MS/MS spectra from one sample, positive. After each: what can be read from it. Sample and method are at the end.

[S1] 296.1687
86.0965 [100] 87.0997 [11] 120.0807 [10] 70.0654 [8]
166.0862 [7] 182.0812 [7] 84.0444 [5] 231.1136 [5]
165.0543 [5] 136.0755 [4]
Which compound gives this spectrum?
Fragments with one fitting formula: 120.0807 C8H10N+, 86.0965 C5H12N+, 84.0444 C4H6NO+, 70.0654 C4H8N+. Formula candidates: C12H26NO7+ (77% of fragment height). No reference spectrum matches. Retention 61 s.

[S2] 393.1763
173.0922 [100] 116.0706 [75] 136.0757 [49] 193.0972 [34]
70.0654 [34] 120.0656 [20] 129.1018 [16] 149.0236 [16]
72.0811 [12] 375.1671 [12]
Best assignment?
Ion formula probably C18H25N4O6+. This ion alone may not settle the call. Retention 68 s.
Peaks: m/z 70.0654 C4H8N+ | m/z 72.0811 C4H10N+ | m/z 116.0706 C5H10NO2+ | m/z 120.0656 C4H10NO3+ | m/z 129.1018 C6H13N2O+ | m/z 136.0757 C8H10NO+ | m/z 149.0236 C8H5O3+ | m/z 173.0922 C7H13N2O3+ | m/z 193.0972 C10H13N2O2+ | m/z 375.1671 C18H23N4O5+ loss of H2O

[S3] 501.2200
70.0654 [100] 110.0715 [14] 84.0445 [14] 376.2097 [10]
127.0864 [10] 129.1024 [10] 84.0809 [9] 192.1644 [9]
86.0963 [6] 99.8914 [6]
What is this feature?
Fragments with one fitting formula: 129.1024 C6H13N2O+, 86.0963 C5H12N+, 84.0809 C5H10N+, 84.0445 C4H6NO+, 70.0654 C4H8N+. No confident formula. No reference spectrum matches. Retention 77 s.

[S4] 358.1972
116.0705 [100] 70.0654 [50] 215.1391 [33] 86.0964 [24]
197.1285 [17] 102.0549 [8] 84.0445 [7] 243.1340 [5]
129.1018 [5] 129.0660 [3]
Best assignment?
[M+H]+ of C16H27N3O6; a weak lead is Ile-Glu-Pro, CCC(C)C(N)C(=O)NC(CCC(=O)O)C(=O)N1CCCC1C(=O)O or something close to it. Likely class: Carboxylic acids and derivatives. Retention 105 s.
Peaks: m/z 70.0654 C4H8N+ | m/z 84.0445 C4H6NO+ | m/z 86.0964 C5H12N+ | m/z 102.0549 C4H8NO2+ | m/z 116.0705 C5H10NO2+ | m/z 129.1018 C6H13N2O+ | m/z 197.1285 C10H17N2O2+ | m/z 215.1391 C10H19N2O3+ | m/z 243.1340 C11H19N2O4+
Structure candidates for C16H27N3O6 [M+H]+, most likely first: 9% Glu-Leu-Pro, CC(C)CC(NC(=O)C(N)CCC(=O)O)C(=O)N1CCCC1C(=O)O | 5% Ile-Glu-Pro, CCC(C)C(N)C(=O)NC(CCC(=O)O)C(=O)N1CCCC1C(=O)O | 4% Leu-Glu-Pro, CC(C)CC(N)C(=O)NC(CCC(=O)O)C(=O)N1CCCC1C(=O)O | 3% Glu-Ile-Pro, CCC(C)C(NC(=O)C(N)CCC(=O)O)C(=O)N1CCCC1C(=O)O | 79% other

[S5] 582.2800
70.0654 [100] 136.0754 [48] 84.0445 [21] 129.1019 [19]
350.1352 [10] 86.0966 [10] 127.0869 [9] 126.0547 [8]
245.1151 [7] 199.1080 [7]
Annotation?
Fragments with one fitting formula: 127.0869 C6H11N2O+, 86.0966 C5H12N+, 84.0445 C4H6NO+, 70.0654 C4H8N+. Formula candidates: C31H40N3O8+ (86% of fragment height). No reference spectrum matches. Retention 128 s.

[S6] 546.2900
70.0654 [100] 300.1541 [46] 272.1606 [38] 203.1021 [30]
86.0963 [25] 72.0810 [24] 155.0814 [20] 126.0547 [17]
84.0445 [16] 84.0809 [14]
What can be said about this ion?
Fragments with one fitting formula: 155.0814 C7H11N2O2+, 86.0963 C5H12N+, 84.0809 C5H10N+, 84.0445 C4H6NO+, 72.0810 C4H10N+, 70.0654 C4H8N+. No confident formula. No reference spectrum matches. Retention 142 s.

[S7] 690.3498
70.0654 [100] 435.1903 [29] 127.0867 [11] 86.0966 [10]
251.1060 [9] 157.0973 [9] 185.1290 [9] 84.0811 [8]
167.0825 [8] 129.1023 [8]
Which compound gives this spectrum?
Fragments with one fitting formula: 157.0973 C7H13N2O2+, 129.1023 C6H13N2O+, 127.0867 C6H11N2O+, 86.0966 C5H12N+, 84.0811 C5H10N+, 70.0654 C4H8N+. No confident formula. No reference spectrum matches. Retention 156 s.

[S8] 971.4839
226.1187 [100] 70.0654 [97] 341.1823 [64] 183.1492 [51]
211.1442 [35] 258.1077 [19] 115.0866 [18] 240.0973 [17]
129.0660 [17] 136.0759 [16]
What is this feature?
Fragments with one fitting formula: 136.0759 C8H10NO+, 129.0660 C5H9N2O2+, 115.0866 C5H11N2O+, 70.0654 C4H8N+. No confident formula. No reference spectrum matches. Retention 170 s.

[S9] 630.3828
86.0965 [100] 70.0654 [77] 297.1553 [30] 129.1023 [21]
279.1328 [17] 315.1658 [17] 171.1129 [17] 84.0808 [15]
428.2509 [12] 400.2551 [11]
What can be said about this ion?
Fragments with one fitting formula: 171.1129 C8H15N2O2+, 129.1023 C6H13N2O+, 86.0965 C5H12N+, 84.0808 C5H10N+, 70.0654 C4H8N+. No confident formula. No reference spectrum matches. Retention 178 s.

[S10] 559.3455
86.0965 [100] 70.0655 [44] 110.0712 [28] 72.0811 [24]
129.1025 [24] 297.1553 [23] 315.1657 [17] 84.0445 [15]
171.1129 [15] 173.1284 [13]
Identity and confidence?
Ion C25H47N6O8+, likely [M+H]+ of C25H46N6O8; structure open. Retention 184 s.
Peaks: m/z 70.0655 C4H8N+ | m/z 72.0811 C4H10N+ | m/z 84.0445 C4H6NO+ | m/z 86.0965 C5H12N+ | m/z 110.0712 C5H8N3+ | m/z 129.1025 C6H13N2O+ | m/z 171.1129 C8H15N2O2+ | m/z 173.1284 C8H17N2O2+ | m/z 315.1657 C13H23N4O5+

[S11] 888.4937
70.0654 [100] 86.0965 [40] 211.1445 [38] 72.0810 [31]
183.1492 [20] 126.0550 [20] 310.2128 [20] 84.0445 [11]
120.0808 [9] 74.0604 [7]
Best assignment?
Fragments with one fitting formula: 126.0550 C6H8NO2+, 120.0808 C8H10N+, 86.0965 C5H12N+, 84.0445 C4H6NO+, 74.0604 C3H8NO+, 72.0810 C4H10N+, 70.0654 C4H8N+. No confident formula. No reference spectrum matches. Retention 212 s.

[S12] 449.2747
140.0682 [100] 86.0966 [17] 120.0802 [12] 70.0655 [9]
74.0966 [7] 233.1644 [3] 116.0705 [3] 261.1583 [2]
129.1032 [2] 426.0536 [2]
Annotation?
The ion is C23H37N4O5+. This scan alone may not settle the call. Retention 214 s.

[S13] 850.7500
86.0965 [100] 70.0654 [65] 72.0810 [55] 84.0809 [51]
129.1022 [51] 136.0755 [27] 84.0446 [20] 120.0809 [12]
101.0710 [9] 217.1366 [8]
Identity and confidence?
Fragments with one fitting formula: 129.1022 C6H13N2O+, 120.0809 C8H10N+, 101.0710 C4H9N2O+, 86.0965 C5H12N+, 84.0809 C5H10N+, 84.0446 C4H6NO+, 72.0810 C4H10N+, 70.0654 C4H8N+. No confident formula. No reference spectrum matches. Retention 237 s.

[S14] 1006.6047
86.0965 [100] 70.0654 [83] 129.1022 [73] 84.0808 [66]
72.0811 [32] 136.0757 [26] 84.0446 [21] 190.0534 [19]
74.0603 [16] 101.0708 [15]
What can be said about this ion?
Fragments with one fitting formula: 136.0757 C8H10NO+, 129.1022 C6H13N2O+, 101.0708 C4H9N2O+, 86.0965 C5H12N+, 84.0808 C5H10N+, 84.0446 C4H6NO+, 74.0603 C3H8NO+, 72.0811 C4H10N+, 70.0654 C4H8N+. No confident formula. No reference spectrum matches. Retention 239 s.

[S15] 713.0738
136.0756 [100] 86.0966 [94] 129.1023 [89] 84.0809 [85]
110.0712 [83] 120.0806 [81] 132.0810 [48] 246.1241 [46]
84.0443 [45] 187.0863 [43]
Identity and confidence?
Fragments with one fitting formula: 136.0756 C8H10NO+, 132.0810 C9H10N+, 129.1023 C6H13N2O+, 120.0806 C8H10N+, 110.0712 C5H8N3+, 86.0966 C5H12N+, 84.0809 C5H10N+, 84.0443 C4H6NO+. No confident formula. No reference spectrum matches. Retention 241 s.

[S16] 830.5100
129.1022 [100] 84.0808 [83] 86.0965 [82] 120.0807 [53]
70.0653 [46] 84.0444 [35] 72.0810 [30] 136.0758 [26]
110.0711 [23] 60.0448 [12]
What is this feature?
Fragments with one fitting formula: 136.0758 C8H10NO+, 129.1022 C6H13N2O+, 120.0807 C8H10N+, 110.0711 C5H8N3+, 86.0965 C5H12N+, 84.0808 C5H10N+, 84.0444 C4H6NO+, 72.0810 C4H10N+, 70.0653 C4H8N+, 60.0448 C2H6NO+. No confident formula. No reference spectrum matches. Retention 242 s.

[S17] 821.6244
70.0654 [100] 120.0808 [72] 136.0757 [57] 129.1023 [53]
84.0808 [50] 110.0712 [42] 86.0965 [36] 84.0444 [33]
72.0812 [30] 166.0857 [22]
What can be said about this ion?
Fragments with one fitting formula: 136.0757 C8H10NO+, 129.1023 C6H13N2O+, 120.0808 C8H10N+, 110.0712 C5H8N3+, 86.0965 C5H12N+, 84.0808 C5H10N+, 84.0444 C4H6NO+, 72.0812 C4H10N+, 70.0654 C4H8N+. No confident formula. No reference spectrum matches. Retention 243 s.

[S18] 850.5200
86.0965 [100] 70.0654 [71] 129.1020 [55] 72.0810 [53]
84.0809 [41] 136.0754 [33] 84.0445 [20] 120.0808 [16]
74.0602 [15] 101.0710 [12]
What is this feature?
Fragments with one fitting formula: 120.0808 C8H10N+, 101.0710 C4H9N2O+, 86.0965 C5H12N+, 84.0809 C5H10N+, 84.0445 C4H6NO+, 74.0602 C3H8NO+, 72.0810 C4H10N+, 70.0654 C4H8N+. No confident formula. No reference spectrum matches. Retention 243 s.

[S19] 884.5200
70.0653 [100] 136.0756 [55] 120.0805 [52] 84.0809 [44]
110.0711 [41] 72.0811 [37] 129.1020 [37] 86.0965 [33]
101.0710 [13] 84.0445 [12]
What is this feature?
Fragments with one fitting formula: 136.0756 C8H10NO+, 120.0805 C8H10N+, 110.0711 C5H8N3+, 101.0710 C4H9N2O+, 86.0965 C5H12N+, 84.0809 C5H10N+, 84.0445 C4H6NO+, 72.0811 C4H10N+, 70.0653 C4H8N+. No confident formula. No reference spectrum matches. Retention 244 s.

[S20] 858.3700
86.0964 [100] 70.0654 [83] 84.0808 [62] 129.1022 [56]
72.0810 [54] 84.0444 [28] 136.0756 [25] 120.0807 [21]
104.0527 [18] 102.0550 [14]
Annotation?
Fragments with one fitting formula: 136.0756 C8H10NO+, 129.1022 C6H13N2O+, 120.0807 C8H10N+, 102.0550 C4H8NO2+, 86.0964 C5H12N+, 84.0808 C5H10N+, 84.0444 C4H6NO+, 72.0810 C4H10N+, 70.0654 C4H8N+. No confident formula. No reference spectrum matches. Retention 245 s.

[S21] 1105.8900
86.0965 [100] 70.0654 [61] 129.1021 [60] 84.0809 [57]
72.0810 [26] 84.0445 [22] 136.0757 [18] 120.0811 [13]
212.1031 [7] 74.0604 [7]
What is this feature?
Fragments with one fitting formula: 136.0757 C8H10NO+, 120.0811 C8H10N+, 86.0965 C5H12N+, 84.0809 C5H10N+, 84.0445 C4H6NO+, 74.0604 C3H8NO+, 72.0810 C4H10N+, 70.0654 C4H8N+. No confident formula. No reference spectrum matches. Retention 246 s.

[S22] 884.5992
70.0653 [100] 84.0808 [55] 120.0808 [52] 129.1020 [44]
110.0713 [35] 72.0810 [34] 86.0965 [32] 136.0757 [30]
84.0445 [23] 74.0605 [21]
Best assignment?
Fragments with one fitting formula: 136.0757 C8H10NO+, 120.0808 C8H10N+, 110.0713 C5H8N3+, 86.0965 C5H12N+, 84.0808 C5H10N+, 84.0445 C4H6NO+, 74.0605 C3H8NO+, 72.0810 C4H10N+, 70.0653 C4H8N+. No confident formula. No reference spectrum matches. Retention 246 s.

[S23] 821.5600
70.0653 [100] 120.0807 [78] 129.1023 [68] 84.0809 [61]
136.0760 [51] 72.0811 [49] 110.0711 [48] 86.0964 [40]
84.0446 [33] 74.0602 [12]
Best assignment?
Fragments with one fitting formula: 136.0760 C8H10NO+, 129.1023 C6H13N2O+, 120.0807 C8H10N+, 110.0711 C5H8N3+, 86.0964 C5H12N+, 84.0809 C5H10N+, 84.0446 C4H6NO+, 74.0602 C3H8NO+, 72.0811 C4H10N+, 70.0653 C4H8N+. No confident formula. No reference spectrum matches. Retention 247 s.

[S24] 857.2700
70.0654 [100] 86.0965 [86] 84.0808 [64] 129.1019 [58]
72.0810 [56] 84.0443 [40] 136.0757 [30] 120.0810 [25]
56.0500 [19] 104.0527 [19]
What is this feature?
Fragments with one fitting formula: 136.0757 C8H10NO+, 120.0810 C8H10N+, 86.0965 C5H12N+, 84.0808 C5H10N+, 84.0443 C4H6NO+, 72.0810 C4H10N+, 70.0654 C4H8N+, 56.0500 C3H6N+. No confident formula. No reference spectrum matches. Retention 247 s.

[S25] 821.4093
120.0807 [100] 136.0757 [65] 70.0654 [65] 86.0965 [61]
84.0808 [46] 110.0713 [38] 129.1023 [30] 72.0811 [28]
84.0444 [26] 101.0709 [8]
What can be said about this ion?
Fragments with one fitting formula: 136.0757 C8H10NO+, 129.1023 C6H13N2O+, 120.0807 C8H10N+, 110.0713 C5H8N3+, 101.0709 C4H9N2O+, 86.0965 C5H12N+, 84.0808 C5H10N+, 84.0444 C4H6NO+, 72.0811 C4H10N+, 70.0654 C4H8N+. No confident formula. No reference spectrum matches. Retention 251 s.

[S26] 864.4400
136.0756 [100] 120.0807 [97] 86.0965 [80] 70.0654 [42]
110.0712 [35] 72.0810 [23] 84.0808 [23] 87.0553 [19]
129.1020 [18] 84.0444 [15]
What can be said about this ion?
Fragments with one fitting formula: 136.0756 C8H10NO+, 120.0807 C8H10N+, 110.0712 C5H8N3+, 87.0553 C3H7N2O+, 86.0965 C5H12N+, 84.0808 C5H10N+, 84.0444 C4H6NO+, 72.0810 C4H10N+, 70.0654 C4H8N+. No confident formula. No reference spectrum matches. Retention 255 s.

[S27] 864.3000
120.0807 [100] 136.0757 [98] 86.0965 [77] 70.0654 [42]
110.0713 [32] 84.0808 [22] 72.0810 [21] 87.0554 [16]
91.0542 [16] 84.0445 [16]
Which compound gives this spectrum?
Fragments with one fitting formula: 136.0757 C8H10NO+, 120.0807 C8H10N+, 110.0713 C5H8N3+, 91.0542 C7H7+, 87.0554 C3H7N2O+, 86.0965 C5H12N+, 84.0808 C5H10N+, 84.0445 C4H6NO+, 72.0810 C4H10N+, 70.0654 C4H8N+. No confident formula. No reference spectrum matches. Retention 257 s.

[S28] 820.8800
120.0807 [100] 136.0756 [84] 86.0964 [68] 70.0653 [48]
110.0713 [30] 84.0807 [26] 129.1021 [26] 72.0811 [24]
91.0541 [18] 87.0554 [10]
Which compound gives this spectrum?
Fragments with one fitting formula: 136.0756 C8H10NO+, 129.1021 C6H13N2O+, 120.0807 C8H10N+, 110.0713 C5H8N3+, 91.0541 C7H7+, 87.0554 C3H7N2O+, 86.0964 C5H12N+, 84.0807 C5H10N+, 72.0811 C4H10N+, 70.0653 C4H8N+. No confident formula. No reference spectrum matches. Retention 258 s.

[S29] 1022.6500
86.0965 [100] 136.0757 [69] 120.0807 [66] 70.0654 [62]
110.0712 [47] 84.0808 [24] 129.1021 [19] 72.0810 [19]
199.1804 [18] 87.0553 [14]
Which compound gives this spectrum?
Fragments with one fitting formula: 136.0757 C8H10NO+, 120.0807 C8H10N+, 110.0712 C5H8N3+, 87.0553 C3H7N2O+, 86.0965 C5H12N+, 84.0808 C5H10N+, 72.0810 C4H10N+, 70.0654 C4H8N+. No confident formula. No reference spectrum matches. Retention 259 s.

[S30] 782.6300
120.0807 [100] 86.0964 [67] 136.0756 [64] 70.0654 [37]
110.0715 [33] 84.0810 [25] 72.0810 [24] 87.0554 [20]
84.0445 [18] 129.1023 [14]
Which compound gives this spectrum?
Fragments with one fitting formula: 136.0756 C8H10NO+, 129.1023 C6H13N2O+, 120.0807 C8H10N+, 87.0554 C3H7N2O+, 86.0964 C5H12N+, 84.0810 C5H10N+, 84.0445 C4H6NO+, 72.0810 C4H10N+, 70.0654 C4H8N+. No confident formula. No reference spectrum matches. Retention 259 s.

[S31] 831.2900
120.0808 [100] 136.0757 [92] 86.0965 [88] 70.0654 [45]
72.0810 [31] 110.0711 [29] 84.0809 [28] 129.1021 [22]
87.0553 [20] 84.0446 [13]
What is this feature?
Fragments with one fitting formula: 136.0757 C8H10NO+, 120.0808 C8H10N+, 110.0711 C5H8N3+, 87.0553 C3H7N2O+, 86.0965 C5H12N+, 84.0809 C5H10N+, 84.0446 C4H6NO+, 72.0810 C4H10N+, 70.0654 C4H8N+. No confident formula. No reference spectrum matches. Retention 262 s.

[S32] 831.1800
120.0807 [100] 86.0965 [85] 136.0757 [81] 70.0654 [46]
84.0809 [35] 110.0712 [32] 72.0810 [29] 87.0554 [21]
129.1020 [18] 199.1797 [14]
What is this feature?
Fragments with one fitting formula: 136.0757 C8H10NO+, 120.0807 C8H10N+, 110.0712 C5H8N3+, 87.0554 C3H7N2O+, 86.0965 C5H12N+, 84.0809 C5H10N+, 72.0810 C4H10N+, 70.0654 C4H8N+. No confident formula. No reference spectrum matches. Retention 262 s.

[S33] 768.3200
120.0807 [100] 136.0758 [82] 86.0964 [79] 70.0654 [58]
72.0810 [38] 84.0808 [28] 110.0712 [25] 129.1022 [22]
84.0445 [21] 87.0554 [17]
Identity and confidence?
Fragments with one fitting formula: 136.0758 C8H10NO+, 129.1022 C6H13N2O+, 120.0807 C8H10N+, 110.0712 C5H8N3+, 87.0554 C3H7N2O+, 86.0964 C5H12N+, 84.0808 C5H10N+, 84.0445 C4H6NO+, 72.0810 C4H10N+, 70.0654 C4H8N+. No confident formula. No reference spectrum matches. Retention 266 s.

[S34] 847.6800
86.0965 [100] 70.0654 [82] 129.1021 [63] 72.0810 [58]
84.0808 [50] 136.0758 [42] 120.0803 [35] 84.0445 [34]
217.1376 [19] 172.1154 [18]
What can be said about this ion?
Fragments with one fitting formula: 136.0758 C8H10NO+, 129.1021 C6H13N2O+, 120.0803 C8H10N+, 86.0965 C5H12N+, 84.0808 C5H10N+, 84.0445 C4H6NO+, 72.0810 C4H10N+, 70.0654 C4H8N+. No confident formula. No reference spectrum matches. Retention 274 s.

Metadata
Source: Homo sapiens
Mass spectrometer: Q Exactive
Run details: time: waking; extract: 80% methanol; material: saliva
Project: SEED - Saliva Dataset
Accession: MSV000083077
